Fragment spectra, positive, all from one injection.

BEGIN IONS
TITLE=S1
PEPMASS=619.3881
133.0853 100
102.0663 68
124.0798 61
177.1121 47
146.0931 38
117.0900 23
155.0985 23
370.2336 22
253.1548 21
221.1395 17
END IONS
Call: Best ion formula, uncertain: C28H59O14+. tR 611 s.
Peak formulas, by exact mass: 253.1548 C18H21O+; 221.1395 C10H21O5+; 177.1121 C8H17O4+; 133.0853 C6H13O3+; 117.0900 C6H13O2+

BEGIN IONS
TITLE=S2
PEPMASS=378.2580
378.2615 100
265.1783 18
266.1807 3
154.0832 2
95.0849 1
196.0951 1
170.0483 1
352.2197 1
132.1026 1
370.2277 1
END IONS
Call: C20H37NNaO4+; most likely C20H37NO4 as [M+Na]+. No structure assigned. Class: Carboxylic acids and derivatives. Another ion of the same compound would help confirm this. tR 618 s.
Peak formulas, by exact mass: 378.2615 precursor; 154.0832 C6H13NNaO2+; 132.1026 C6H14NO2+; 95.0849 C7H11+

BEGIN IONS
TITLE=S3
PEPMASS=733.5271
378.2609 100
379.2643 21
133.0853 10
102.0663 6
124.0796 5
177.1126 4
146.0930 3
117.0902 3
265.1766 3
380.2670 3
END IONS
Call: C40H74N2NaO8+; most likely C20H37NO4 as [2M+Na]+. No structure assigned. Another ion of the same compound would help confirm this. tR 618 s.

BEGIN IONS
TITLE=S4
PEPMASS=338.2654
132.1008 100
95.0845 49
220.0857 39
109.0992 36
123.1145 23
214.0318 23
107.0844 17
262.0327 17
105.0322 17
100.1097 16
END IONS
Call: Best ion formula, uncertain: C20H36NO3+. tR 619 s.
Peak formulas, by exact mass: 132.1008 C6H14NO2+; 123.1145 C9H15+; 109.0992 C8H13+; 107.0844 C8H11+; 105.0322 C7H5O+; 100.1097 C6H14N+; 95.0845 C7H11+

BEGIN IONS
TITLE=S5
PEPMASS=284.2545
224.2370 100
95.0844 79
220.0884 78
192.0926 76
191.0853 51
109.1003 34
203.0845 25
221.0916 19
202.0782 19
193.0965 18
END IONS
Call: Ion formula C17H34NO2+; adduct and structure open. Some main peaks are unassigned, so the spectrum may be mixed. tR 621 s.

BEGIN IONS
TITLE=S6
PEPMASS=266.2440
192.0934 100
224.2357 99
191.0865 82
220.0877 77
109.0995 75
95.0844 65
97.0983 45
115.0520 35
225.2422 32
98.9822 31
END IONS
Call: Ion formula C17H32NO+; adduct and structure open. This scan alone may not settle the call. Some main peaks are unassigned, so the spectrum may be mixed. tR 621 s.

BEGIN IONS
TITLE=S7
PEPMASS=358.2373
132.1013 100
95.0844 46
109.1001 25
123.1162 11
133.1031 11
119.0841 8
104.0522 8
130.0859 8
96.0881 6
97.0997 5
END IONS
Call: Best ion formula, uncertain: C19H36NO3S+. tR 630 s.
Peak formulas, by exact mass: 132.1013 C6H14NO2+; 130.0859 C6H12NO2+; 123.1162 C9H15+; 119.0841 C9H11+; 109.1001 C8H13+; 104.0522 C4H10NS+; 97.0997 C7H13+; 95.0844 C7H11+

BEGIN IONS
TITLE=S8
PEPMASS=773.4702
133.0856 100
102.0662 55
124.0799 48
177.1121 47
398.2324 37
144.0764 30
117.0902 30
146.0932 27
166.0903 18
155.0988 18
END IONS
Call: Best ion formula, uncertain: C38H74N2NaO8S2+. This scan alone may not settle the call. tR 630 s.
Peak formulas, by exact mass: 166.0903 C6H16NO2S+; 146.0932 C8H13NNa+; 144.0764 C8H11NNa+; 117.0902 C6H13O2+

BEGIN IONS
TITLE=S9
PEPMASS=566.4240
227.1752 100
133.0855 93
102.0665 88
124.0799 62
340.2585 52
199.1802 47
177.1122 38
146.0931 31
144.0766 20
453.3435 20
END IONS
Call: Tentatively Viscumamide, CCC(C)C1NC(=O)C(CC(C)C)NC(=O)C(C(C)CC)NC(=O)C(CC(C)C)NC(=O)C(CC(C)C)NC1=O or a related isomer (C30H55N5O5, [M+H]+). Class: Carboxylic acids and derivatives. tR 634 s.
Peak formulas, by exact mass: 340.2585 C18H34N3O3+; 227.1752 C12H23N2O2+; 199.1802 C11H23N2O+; 144.0766 C5H10N3O2+; 102.0665 C3H8N3O+
Chance of each structure for C30H55N5O5 [M+H]+: CC(C)CC1NC(=O)C(CC(C)C)NC(=O)C(CC(C)C)NC(=O)C(CC(C)C)NC(=O)C(CC(C)C)NC1=O 0.07; Viscumamide, CCC(C)C1NC(=O)C(CC(C)C)NC(=O)C(C(C)CC)NC(=O)C(CC(C)C)NC(=O)C(CC(C)C)NC1=O 0.03; not listed 0.90

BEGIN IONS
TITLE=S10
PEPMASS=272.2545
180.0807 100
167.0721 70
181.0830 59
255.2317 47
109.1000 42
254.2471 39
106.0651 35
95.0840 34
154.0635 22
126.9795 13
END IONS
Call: Best ion formula, uncertain: C16H34NO2+. This scan alone may not settle the call. Some main peaks are unassigned, so the spectrum may be mixed. tR 645 s.

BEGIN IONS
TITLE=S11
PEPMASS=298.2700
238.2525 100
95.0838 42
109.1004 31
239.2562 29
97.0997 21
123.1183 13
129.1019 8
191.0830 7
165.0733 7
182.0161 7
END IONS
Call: Best ion formula, uncertain: C18H36NO2+. tR 651 s.
Peak formulas, by exact mass: 238.2525 C16H32N+; 109.1004 C8H13+; 97.0997 C7H13+; 95.0838 C7H11+

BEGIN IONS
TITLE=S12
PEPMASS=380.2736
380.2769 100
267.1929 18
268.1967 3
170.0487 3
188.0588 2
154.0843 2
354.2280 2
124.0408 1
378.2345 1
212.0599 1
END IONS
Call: Tentatively 3-hydroxytetradecanoyl leucine, CCCCCCCCCCCC(O)CC(=O)NC(CC(C)C)C(=O)O or a related isomer (C20H39NO4, [M+Na]+). tR 656 s.
Chance of each structure for C20H39NO4 [M+Na]+: 3-hydroxytetradecanoyl leucine, CCCCCCCCCCCC(O)CC(=O)NC(CC(C)C)C(=O)O 0.32; not listed 0.68

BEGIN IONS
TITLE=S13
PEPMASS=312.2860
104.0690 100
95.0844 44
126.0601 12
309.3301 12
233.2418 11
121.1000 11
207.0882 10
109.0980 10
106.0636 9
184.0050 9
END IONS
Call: Small ions: 104.0690 C4H10NO2+. Tentative formulas, best first: C19H38NO2+, score 0.24. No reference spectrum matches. tR 657 s.

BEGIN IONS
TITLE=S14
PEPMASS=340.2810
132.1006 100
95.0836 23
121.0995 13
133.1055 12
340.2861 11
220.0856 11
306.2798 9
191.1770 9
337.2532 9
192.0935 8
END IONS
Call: Best ion formula, uncertain: C20H38NO3+. tR 660 s.
Peak formulas, by exact mass: 340.2861 precursor; 191.1770 C14H23+; 132.1006 C6H14NO2+; 121.0995 C9H13+; 95.0836 C7H11+

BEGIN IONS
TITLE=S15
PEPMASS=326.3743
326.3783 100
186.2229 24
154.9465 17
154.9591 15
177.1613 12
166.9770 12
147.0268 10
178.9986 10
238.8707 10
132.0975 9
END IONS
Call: Best ion formula, uncertain: C22H48N+. This scan alone may not settle the call. tR 664 s.

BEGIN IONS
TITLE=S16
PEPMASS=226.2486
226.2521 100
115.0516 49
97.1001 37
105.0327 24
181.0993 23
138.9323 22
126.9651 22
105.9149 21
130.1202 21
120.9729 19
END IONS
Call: Ion formula C15H32N+; adduct and structure open. Possibly formed in the source. Some main peaks are unassigned, so the spectrum may be mixed. tR 671 s.

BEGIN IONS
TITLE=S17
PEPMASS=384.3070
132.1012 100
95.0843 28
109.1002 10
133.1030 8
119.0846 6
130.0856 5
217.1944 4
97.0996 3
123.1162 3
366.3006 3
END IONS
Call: Best ion formula, uncertain: C22H42NO4+. tR 676 s.
Peak formulas, by exact mass: 132.1012 C6H14NO2+; 130.0856 C6H12NO2+; 119.0846 C9H11+; 109.1002 C8H13+; 95.0843 C7H11+

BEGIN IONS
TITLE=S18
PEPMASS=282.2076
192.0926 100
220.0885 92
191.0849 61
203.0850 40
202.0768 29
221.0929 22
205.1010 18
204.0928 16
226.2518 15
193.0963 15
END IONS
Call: Likely calcium adduct ion: CaC15H32NO+. tR 679 s.

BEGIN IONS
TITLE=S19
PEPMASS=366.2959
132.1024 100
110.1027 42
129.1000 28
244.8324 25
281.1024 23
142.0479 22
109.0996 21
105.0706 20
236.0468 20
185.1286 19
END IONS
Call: Ion formula C22H40NO3+; adduct and structure open. This scan alone may not settle the call. Some main peaks are unassigned, so the spectrum may be mixed. tR 682 s.

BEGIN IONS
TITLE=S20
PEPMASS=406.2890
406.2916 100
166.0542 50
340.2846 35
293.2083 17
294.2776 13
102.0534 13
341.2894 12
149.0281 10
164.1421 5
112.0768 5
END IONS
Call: C22H41NNaO4+; most likely C22H41NO4 as [M+Na]+. No structure assigned. Class: Carboxylic acids and derivatives. Another ion of the same compound would help confirm this. tR 682 s.
Peak formulas, by exact mass: 406.2916 precursor; 340.2846 C20H38NO3+; 164.1421 C11H18N+; 112.0768 C6H10NO+; 102.0534 C4H8NO2+

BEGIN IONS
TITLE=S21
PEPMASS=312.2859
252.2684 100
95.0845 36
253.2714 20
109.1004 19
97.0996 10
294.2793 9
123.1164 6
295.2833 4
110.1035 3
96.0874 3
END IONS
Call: Best ion formula, uncertain: C19H38NO2+. This scan alone may not settle the call. tR 690 s.
Peak formulas, by exact mass: 294.2793 C19H36NO+; 252.2684 C17H34N+; 123.1164 C9H15+; 109.1004 C8H13+; 97.0996 C7H13+; 95.0845 C7H11+

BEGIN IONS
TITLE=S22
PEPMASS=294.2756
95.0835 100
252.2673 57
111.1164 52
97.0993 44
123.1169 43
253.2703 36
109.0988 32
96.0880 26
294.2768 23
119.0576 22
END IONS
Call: Best ion formula, uncertain: C19H36NO+. Another ion of the same compound would help confirm this. tR 691 s.
Peak formulas, by exact mass: 294.2768 precursor; 252.2673 C17H34N+; 123.1169 C9H15+; 111.1164 C8H15+; 109.0988 C8H13+; 97.0993 C7H13+; 95.0835 C7H11+

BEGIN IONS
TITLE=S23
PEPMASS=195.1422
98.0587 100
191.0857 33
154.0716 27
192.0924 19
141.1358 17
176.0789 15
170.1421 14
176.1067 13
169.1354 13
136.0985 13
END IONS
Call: Formula: undetermined. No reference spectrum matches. tR 696 s.

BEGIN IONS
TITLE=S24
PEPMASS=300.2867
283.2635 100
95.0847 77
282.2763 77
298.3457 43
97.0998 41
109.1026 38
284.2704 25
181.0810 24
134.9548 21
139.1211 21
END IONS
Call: Likely Palmitoylethanolamide, CCCCCCCCCCCCCCCC(=O)NCCO or a close isomer (C18H37NO2, [M+H]+). tR 719 s.
Peak formulas, by exact mass: 283.2635 C18H35O2+; 282.2763 C18H36NO+; 97.0998 C7H13+; 95.0847 C7H11+
Chance of each structure for C18H37NO2 [M+H]+: Palmitoylethanolamide, CCCCCCCCCCCCCCCC(=O)NCCO 0.34; not listed 0.66

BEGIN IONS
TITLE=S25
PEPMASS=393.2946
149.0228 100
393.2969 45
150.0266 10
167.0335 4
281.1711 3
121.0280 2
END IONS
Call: C22H42NaO4+; most likely C22H42O4 as [M+Na]+. No structure assigned. tR 867 s.

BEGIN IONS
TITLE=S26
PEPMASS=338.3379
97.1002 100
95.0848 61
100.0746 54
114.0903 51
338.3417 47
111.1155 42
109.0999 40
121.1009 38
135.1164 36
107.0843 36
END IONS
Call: A weak lead: FA 22:1 amide, C22H43NO, [M+H]+. tR 872 s.
Peak formulas, by exact mass: 338.3417 precursor; 135.1164 C10H15+; 121.1009 C9H13+; 114.0903 C6H12NO+; 111.1155 C8H15+; 109.0999 C8H13+; 107.0843 C8H11+; 100.0746 C5H10NO+; 97.1002 C7H13+; 95.0848 C7H11+

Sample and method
Organism or sample type: Photorhabdus or Xenorhabdus
MS platform: impact
Study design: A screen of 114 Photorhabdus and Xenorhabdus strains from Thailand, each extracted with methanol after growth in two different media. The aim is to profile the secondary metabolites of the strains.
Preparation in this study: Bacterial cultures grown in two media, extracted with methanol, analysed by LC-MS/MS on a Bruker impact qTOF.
Sample: extract: methanol; material: bacterial culture extract; method: Bruker impact qTOF LC-MS/MS
Project: PhotoXeno Thai screen
